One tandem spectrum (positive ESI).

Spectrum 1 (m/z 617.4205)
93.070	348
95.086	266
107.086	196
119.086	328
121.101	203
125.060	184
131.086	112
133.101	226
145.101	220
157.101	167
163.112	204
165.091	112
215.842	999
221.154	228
Fragments with one fitting formula: 133.101 C10H13+, 125.060 C7H9O2+, 119.086 C9H11+, 107.086 C8H11+, 95.086 C7H11+, 93.070 C7H9+.
